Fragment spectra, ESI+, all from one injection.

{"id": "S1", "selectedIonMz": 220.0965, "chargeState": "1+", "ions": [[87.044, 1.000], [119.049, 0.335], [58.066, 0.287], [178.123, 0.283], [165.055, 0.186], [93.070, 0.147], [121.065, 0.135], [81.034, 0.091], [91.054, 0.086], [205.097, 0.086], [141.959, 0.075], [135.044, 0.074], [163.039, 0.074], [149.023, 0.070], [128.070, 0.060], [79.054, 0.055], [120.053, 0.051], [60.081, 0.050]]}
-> Best ion formula, uncertain: C12H14NO3+. The call may need more than this one scan. It comes off at 3.6 min.
Fragment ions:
- m/z 165.055 C9H9O3+ (C3H5N lost)
- m/z 163.039 C9H7O3+ (C3H7N lost)
- m/z 149.023 C8H5O3+ (C4H9N lost)
- m/z 135.044 C8H7O2+ (C4H7NO lost)
- m/z 128.070 C6H10NO2+ (C6H4O lost)
- m/z 121.065 C8H9O+ (C4H5NO2 lost)
- m/z 119.049 C8H7O+ (C4H7NO2 lost)
- m/z 93.070 C7H9+ (C5H5NO3 lost)
- m/z 91.054 C7H7+ (C5H7NO3 lost)
- m/z 87.044 C4H7O2+ (C8H7NO lost)
- m/z 81.034 C5H5O+ (C7H9NO2 lost)
- m/z 79.054 C6H7+ (C6H7NO3 lost)
- m/z 58.066 C3H8N+ (C9H6O3 lost)

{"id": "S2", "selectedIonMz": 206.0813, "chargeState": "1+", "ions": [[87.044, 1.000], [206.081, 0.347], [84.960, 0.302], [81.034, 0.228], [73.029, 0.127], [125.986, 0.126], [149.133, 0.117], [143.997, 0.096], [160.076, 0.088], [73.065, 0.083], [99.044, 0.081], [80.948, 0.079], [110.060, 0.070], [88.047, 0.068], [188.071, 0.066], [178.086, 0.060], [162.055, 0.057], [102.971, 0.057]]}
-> Best ion formula, uncertain: C11H12NO3+. It comes off at 3.6 min.
Fragment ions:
- m/z 206.081 C11H12NO3+ precursor
- m/z 188.071 C11H10NO2+ (H2O lost)
- m/z 178.086 C10H12NO2+ (CO lost)
- m/z 162.055 C9H8NO2+ (C2H4O lost)
- m/z 160.076 C10H10NO+ (CH2O2 lost)
- m/z 110.060 C6H8NO+ (C5H4O2 lost)
- m/z 99.044 C5H7O2+ (C6H5NO lost)
- m/z 87.044 C4H7O2+ (C7H5NO lost)
- m/z 81.034 C5H5O+ (C6H7NO2 lost)
- m/z 73.029 C3H5O2+ (C8H7NO lost)

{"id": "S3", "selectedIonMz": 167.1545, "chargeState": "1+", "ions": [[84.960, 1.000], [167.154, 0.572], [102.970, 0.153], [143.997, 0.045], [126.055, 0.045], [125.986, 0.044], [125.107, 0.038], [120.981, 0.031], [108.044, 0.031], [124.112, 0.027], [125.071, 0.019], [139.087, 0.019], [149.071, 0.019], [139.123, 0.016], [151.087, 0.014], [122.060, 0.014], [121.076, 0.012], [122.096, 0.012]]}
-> Best ion formula, uncertain: C10H19N2+. Another ion of the same compound would help confirm this. Much of the strong signal is not assigned to this ion. It comes off at 3.8 min.

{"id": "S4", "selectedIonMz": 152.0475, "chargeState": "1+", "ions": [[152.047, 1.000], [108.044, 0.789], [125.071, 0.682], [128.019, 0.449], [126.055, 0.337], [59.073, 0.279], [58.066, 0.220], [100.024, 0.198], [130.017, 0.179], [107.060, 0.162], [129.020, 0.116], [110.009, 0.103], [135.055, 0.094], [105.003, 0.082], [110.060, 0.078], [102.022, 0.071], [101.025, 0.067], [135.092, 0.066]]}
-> Fragments with one fitting formula: 108.044 C6H6NO+, 58.066 C3H8N+. Formula: undetermined. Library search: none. It comes off at 3.8 min.

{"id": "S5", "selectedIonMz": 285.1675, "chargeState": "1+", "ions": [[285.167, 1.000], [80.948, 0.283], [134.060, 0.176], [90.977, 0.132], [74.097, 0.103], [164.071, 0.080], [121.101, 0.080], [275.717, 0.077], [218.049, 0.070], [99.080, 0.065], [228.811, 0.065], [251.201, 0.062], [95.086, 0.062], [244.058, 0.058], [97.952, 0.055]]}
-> Fragments with one fitting formula: 121.101 C9H13+, 99.080 C6H11O+, 95.086 C7H11+, 74.097 C4H12N+. Formula: undetermined. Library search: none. It comes off at 3.7 min.

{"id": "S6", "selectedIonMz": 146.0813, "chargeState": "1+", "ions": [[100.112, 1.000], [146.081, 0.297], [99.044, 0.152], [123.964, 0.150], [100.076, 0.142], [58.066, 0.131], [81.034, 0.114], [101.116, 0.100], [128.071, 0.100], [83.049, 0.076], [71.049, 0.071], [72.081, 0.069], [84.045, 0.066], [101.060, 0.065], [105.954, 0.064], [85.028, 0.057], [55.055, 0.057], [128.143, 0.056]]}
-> The ion is C6H12NO3+. Much of the strong signal is not assigned to this ion. It comes off at 3.5 min.

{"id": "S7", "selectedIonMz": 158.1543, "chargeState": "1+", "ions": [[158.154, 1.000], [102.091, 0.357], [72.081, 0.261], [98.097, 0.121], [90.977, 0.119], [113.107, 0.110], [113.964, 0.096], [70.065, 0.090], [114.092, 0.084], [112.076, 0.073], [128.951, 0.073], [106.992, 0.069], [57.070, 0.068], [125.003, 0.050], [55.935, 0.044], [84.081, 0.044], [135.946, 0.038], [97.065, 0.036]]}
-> C9H20NO+; most likely C9H19NO as [M+H]+. No structure assigned. It comes off at 3.9 min.
Fragment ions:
- m/z 158.154 C9H20NO+ precursor
- m/z 114.092 C6H12NO+ (C3H8 lost)
- m/z 102.091 C5H12NO+ (C4H8 lost)
- m/z 98.097 C6H12N+ (C3H8O lost)
- m/z 84.081 C5H10N+ (C4H10O lost)
- m/z 72.081 C4H10N+ (C5H10O lost)
- m/z 70.065 C4H8N+ (C5H12O lost)
- m/z 57.070 C4H9+ (C5H11NO lost)
Possible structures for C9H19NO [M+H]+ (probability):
- 0.11 N-(2-methylpropyl)pentanamide, CCCCC(=O)NCC(C)C
- 0.08 3-methyl-N-(2-methylpropyl)butanamide, CC(C)CNC(=O)CC(C)C
- 0.04 N,N-dibutylformamide, CCCCN(C=O)CCCC
- 0.77 not listed

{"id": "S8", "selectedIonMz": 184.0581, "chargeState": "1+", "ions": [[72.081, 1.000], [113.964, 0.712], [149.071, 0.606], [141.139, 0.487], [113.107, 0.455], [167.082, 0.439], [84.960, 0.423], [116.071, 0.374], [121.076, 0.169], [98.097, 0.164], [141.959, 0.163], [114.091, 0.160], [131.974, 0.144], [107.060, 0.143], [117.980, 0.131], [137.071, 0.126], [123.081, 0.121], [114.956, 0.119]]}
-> Best ion formula, uncertain: C6H11NNaO4+. Much of the strong signal is not assigned to this ion. It comes off at 3.4 min.

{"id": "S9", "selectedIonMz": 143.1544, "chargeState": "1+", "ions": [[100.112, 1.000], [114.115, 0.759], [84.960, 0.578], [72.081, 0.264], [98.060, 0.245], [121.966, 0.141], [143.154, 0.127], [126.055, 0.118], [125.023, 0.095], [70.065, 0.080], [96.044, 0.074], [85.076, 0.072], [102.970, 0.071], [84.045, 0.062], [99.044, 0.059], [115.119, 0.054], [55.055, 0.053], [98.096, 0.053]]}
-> C8H19N2+; most likely C8H18N2 as [M+H]+. No structure assigned. It comes off at 3.7 min.
Fragment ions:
- m/z 143.154 C8H19N2+ precursor
- m/z 100.112 C6H14N+ (C2H5N lost)
- m/z 98.096 C6H12N+ (C2H7N lost)
- m/z 85.076 C4H9N2+ (C4H10 lost)
- m/z 72.081 C4H10N+ (C4H9N lost)
- m/z 70.065 C4H8N+ (C4H11N lost)
- m/z 55.055 C4H7+ (C4H12N2 lost)

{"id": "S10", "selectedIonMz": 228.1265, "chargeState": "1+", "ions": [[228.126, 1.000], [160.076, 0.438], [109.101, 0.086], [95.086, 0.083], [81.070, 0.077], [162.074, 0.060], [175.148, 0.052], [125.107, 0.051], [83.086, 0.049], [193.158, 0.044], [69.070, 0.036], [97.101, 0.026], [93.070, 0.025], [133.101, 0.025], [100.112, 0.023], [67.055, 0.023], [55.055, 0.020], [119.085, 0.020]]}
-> Fragments with one fitting formula: 133.101 C10H13+, 125.107 C7H13N2+, 109.101 C8H13+, 100.112 C6H14N+, 97.101 C7H13+, 95.086 C7H11+, 93.070 C7H9+, 83.086 C6H11+, 81.070 C6H9+, 69.070 C5H9+, 67.055 C5H7+. Formula candidates: C11H19ClN3+ (score 0.12, explains 83%). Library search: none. It comes off at 3.8 min.

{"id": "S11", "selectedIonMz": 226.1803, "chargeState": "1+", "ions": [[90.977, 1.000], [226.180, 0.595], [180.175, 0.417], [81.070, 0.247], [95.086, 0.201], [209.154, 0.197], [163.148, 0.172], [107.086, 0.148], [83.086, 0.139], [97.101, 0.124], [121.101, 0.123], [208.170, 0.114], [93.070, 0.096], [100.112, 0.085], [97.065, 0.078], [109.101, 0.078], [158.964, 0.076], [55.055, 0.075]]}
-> Best ion formula, uncertain: C13H24NO2+. It comes off at 3.7 min.
Fragment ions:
- m/z 226.180 C13H24NO2+ precursor
- m/z 209.154 C13H21O2+ (NH3 lost)
- m/z 208.170 C13H22NO+ (H2O lost)
- m/z 180.175 C12H22N+ (CH2O2 lost)
- m/z 163.148 C12H19+ (CH5NO2 lost)
- m/z 121.101 C9H13+ (C4H11NO2 lost)
- m/z 109.101 C8H13+ (C5H11NO2 lost)
- m/z 107.086 C8H11+ (C5H13NO2 lost)
- m/z 100.112 C6H14N+ (C7H10O2 lost)
- m/z 97.101 C7H13+ (C6H11NO2 lost)
- m/z 97.065 C6H9O+ (C7H15NO lost)
- m/z 95.086 C7H11+ (C6H13NO2 lost)
- m/z 93.070 C7H9+ (C6H15NO2 lost)
- m/z 83.086 C6H11+ (C7H13NO2 lost)
- m/z 81.070 C6H9+ (C7H15NO2 lost)
- m/z 55.055 C4H7+ (C9H17NO2 lost)

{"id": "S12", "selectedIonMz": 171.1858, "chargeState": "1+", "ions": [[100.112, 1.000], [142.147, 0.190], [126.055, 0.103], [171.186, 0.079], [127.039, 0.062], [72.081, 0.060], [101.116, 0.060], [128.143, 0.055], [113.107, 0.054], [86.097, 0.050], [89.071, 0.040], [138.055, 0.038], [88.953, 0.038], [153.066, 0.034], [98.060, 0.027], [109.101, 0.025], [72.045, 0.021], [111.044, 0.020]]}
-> C10H23N2+; most likely C10H22N2 as [M+H]+. No structure assigned. It comes off at 3.8 min.
Fragment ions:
- m/z 171.186 C10H23N2+ precursor
- m/z 128.143 C8H18N+ (C2H5N lost)
- m/z 113.107 C6H13N2+ (C4H10 lost)
- m/z 100.112 C6H14N+ (C4H9N lost)
- m/z 86.097 C5H12N+ (C5H11N lost)
- m/z 72.081 C4H10N+ (C6H13N lost)

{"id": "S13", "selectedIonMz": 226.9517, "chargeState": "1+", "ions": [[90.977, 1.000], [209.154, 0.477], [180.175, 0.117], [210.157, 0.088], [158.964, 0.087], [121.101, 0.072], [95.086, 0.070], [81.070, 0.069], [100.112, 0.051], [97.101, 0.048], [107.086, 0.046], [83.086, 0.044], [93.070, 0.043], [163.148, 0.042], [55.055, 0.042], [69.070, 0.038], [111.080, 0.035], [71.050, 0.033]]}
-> Likely salt cluster ion: C3HO4F3Na3+. It comes off at 3.6 min.

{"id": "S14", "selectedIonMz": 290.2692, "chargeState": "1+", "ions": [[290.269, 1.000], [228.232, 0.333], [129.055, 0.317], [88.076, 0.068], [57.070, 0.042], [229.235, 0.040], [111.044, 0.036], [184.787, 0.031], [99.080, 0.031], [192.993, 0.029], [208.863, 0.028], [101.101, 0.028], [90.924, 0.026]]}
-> Tentatively 2-[decyl-[2-(2-hydroxyethoxy)ethyl]amino]ethanol, CCCCCCCCCCN(CCO)CCOCCO or a related isomer (C16H35NO3, [M+H]+). It comes off at 3.6 min.
Fragment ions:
- m/z 290.269 C16H36NO3+ precursor
- m/z 228.232 C14H30NO+ (C2H6O2 lost)
- m/z 99.080 C6H11O+ (C10H25NO2 lost)
- m/z 88.076 C4H10NO+
- m/z 57.070 C4H9+
Possible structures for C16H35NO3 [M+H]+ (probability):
- 0.61 2-[decyl-[2-(2-hydroxyethoxy)ethyl]amino]ethanol, CCCCCCCCCCN(CCO)CCOCCO
- 0.39 not listed

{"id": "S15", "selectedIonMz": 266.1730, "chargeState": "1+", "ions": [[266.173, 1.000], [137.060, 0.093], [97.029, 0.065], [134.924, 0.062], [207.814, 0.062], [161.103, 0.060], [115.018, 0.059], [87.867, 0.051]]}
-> Best ion formula, uncertain: C13H25NNaO3+. Another ion of the same compound would help confirm this. It comes off at 3.7 min.

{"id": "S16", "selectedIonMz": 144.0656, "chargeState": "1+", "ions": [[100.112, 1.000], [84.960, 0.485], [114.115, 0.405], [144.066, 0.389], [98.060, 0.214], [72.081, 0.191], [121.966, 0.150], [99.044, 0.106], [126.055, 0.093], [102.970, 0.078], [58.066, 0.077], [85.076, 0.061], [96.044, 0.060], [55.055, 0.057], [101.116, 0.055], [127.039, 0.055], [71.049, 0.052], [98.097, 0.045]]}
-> The ion is C6H10NO3+. Another ion of the same compound would help confirm this. Much of the strong signal is not assigned to this ion. It comes off at 3.7 min.

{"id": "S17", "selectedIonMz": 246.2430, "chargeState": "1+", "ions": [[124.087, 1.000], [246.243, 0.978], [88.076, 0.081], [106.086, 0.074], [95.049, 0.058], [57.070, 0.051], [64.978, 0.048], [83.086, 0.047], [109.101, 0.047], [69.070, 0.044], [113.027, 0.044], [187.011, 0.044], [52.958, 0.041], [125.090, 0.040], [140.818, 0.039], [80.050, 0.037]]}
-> Best ion formula, uncertain: C14H32NO2+. It comes off at 3.8 min.

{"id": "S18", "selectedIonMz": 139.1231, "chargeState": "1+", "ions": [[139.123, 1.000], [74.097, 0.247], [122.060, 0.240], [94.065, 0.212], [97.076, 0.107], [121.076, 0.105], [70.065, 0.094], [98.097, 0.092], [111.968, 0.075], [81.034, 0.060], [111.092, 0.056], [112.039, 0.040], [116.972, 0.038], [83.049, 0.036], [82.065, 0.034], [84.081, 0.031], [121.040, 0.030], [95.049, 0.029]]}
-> Best ion formula, uncertain: C8H15N2+. It comes off at 3.6 min.
Fragment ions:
- m/z 139.123 C8H15N2+ precursor
- m/z 111.092 C6H11N2+ (C2H4 lost)
- m/z 98.097 C6H12N+ (C2H3N lost)
- m/z 97.076 C5H9N2+ (C3H6 lost)
- m/z 94.065 C6H8N+ (C2H7N lost)
- m/z 84.081 C5H10N+ (C3H5N lost)
- m/z 82.065 C5H8N+ (C3H7N lost)
- m/z 74.097 C4H12N+ (C4H3N lost)
- m/z 70.065 C4H8N+ (C4H7N lost)

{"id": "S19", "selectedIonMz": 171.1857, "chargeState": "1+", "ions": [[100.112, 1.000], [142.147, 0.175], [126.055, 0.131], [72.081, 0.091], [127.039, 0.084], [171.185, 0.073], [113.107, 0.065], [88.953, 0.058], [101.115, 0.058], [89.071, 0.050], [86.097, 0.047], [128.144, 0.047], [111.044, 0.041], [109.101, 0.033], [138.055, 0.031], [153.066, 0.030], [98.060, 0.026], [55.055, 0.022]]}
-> C10H23N2+; most likely C10H22N2 as [M+H]+. No structure assigned. It comes off at 3.4 min.
Fragment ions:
- m/z 171.185 C10H23N2+ precursor
- m/z 128.144 C8H18N+ (C2H5N lost)
- m/z 113.107 C6H13N2+ (C4H10 lost)
- m/z 100.112 C6H14N+ (C4H9N lost)
- m/z 86.097 C5H12N+ (C5H11N lost)
- m/z 72.081 C4H10N+ (C6H13N lost)

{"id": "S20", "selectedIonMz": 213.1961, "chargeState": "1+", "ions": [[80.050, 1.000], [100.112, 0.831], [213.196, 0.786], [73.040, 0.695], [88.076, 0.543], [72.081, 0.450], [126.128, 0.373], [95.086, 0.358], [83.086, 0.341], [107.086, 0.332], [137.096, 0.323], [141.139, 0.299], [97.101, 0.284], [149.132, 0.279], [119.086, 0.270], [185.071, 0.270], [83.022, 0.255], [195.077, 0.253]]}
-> C12H25N2O+; most likely C12H24N2O as [M+H]+. No structure assigned. A better scan would help confirm this. It comes off at 3.4 min.
Fragment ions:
- m/z 213.196 C12H25N2O+ precursor
- m/z 149.132 C11H17+ (CH8N2O lost)
- m/z 141.139 C8H17N2+ (C4H8O lost)
- m/z 126.128 C8H16N+ (C4H9NO lost)
- m/z 107.086 C8H11+ (C4H14N2O lost)
- m/z 100.112 C6H14N+ (C6H11NO lost)
- m/z 97.101 C7H13+ (C5H12N2O lost)
- m/z 95.086 C7H11+ (C5H14N2O lost)
- m/z 88.076 C4H10NO+ (C8H15N lost)
- m/z 83.086 C6H11+ (C6H14N2O lost)
- m/z 80.050 C5H6N+ (C7H19NO lost)
- m/z 73.040 C2H5N2O+ (C10H20 lost)
- m/z 72.081 C4H10N+ (C8H15NO lost)

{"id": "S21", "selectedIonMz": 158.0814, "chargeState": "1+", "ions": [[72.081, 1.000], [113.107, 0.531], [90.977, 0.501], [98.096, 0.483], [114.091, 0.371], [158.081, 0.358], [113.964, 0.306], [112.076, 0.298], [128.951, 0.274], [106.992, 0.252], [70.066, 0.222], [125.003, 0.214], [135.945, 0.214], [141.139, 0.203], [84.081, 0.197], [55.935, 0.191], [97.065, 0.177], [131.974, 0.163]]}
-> C7H12NO3+; most likely C7H11NO3 as [M+H]+. No structure assigned. It comes off at 3.8 min.

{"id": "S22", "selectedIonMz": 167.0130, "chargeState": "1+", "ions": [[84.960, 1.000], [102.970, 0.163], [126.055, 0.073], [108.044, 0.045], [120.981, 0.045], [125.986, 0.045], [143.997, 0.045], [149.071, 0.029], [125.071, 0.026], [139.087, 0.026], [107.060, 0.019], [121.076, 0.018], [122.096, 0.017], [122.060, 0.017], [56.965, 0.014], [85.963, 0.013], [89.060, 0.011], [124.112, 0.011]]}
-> Likely calcium adduct ion: CaC5H7N2O2+. It comes off at 3.5 min.

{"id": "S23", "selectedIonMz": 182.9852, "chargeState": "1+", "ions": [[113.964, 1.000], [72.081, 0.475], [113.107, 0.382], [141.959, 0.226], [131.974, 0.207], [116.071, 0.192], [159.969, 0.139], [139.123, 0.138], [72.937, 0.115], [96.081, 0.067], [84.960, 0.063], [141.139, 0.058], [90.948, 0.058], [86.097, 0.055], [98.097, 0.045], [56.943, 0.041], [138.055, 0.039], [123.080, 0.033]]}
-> Reads as inorganic or metal-containing ion. It comes off at 3.7 min.

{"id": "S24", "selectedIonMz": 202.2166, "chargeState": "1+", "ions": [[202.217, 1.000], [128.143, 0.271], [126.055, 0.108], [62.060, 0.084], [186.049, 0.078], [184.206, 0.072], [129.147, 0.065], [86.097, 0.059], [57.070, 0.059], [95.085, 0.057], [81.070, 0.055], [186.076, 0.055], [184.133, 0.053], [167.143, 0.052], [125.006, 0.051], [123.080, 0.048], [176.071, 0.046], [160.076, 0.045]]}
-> The ion is C12H28NO+. It comes off at 3.6 min.

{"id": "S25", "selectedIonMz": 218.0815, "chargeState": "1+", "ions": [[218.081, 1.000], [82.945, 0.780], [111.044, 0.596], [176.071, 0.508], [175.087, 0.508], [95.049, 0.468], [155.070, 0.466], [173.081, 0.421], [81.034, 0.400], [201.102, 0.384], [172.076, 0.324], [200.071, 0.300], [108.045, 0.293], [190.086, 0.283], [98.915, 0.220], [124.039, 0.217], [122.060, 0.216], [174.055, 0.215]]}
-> Best ion formula, uncertain: C12H12NO3+. It comes off at 3.7 min.

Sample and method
Source: Homo sapiens
Instrument: Q Exactive
Sample metadata: material: human milk
